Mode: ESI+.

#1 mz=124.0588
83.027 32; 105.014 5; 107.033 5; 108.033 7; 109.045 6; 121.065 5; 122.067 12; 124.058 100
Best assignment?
Neutral losses: NH3 to 107.033. RT = 734 s

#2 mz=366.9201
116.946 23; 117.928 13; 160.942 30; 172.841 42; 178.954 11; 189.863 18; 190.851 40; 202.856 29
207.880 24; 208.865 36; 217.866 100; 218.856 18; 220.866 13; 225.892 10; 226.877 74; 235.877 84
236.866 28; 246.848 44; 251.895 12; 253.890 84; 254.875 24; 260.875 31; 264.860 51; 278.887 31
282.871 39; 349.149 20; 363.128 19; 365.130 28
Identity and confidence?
Likely inorganic or metal-containing ion. RT = 752 s

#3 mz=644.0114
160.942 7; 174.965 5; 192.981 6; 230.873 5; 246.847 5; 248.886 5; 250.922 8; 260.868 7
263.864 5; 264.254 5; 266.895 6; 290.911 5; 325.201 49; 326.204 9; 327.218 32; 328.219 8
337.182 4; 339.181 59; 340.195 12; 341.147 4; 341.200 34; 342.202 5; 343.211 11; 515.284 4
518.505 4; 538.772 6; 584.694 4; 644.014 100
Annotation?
Likely inorganic or metal-containing ion. A better scan would help confirm this. RT = 749 s

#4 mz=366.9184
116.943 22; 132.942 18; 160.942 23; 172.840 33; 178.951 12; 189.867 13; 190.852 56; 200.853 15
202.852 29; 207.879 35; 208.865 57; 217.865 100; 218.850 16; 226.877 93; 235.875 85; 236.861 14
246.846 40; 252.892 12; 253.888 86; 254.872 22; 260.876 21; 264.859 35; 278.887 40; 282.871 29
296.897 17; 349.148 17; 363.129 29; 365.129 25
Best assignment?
Likely inorganic or metal-containing ion. RT = 750 s

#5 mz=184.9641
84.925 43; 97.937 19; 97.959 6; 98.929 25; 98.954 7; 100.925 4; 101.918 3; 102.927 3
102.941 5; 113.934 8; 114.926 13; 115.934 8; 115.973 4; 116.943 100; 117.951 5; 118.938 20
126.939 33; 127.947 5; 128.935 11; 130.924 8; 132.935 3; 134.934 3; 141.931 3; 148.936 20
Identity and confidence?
Likely inorganic or metal-containing ion. RT = 739 s

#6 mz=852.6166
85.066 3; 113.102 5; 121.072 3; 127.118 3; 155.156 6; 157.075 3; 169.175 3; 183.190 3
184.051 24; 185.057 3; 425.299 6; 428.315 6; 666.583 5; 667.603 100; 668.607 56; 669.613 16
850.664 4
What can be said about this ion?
Tentative composition C48H87NO9P+. RT = 736 s.
Peak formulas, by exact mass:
- 184.051: C12H8O2+•
- 428.315: C27H42NO3+
- 666.583: C44H76NO3+
- 667.603: C45H79O3+

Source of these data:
Organism or sample type: Sarcophyton glaucum
Mass spectrometer: maXis
Study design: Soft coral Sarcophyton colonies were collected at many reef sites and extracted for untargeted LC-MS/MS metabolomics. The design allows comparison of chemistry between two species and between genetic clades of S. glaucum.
Run details: method: C18 reverse phase, ESI positive, maXis; genotype: clade D; latitude and longitude as deposited: 7.54 N, 134.47 E; extract: dichloromethane-methanol (1:1); material: soft coral tissue, dried
Dataset: Sarcophyton coral samples from Palau
Tags: coral
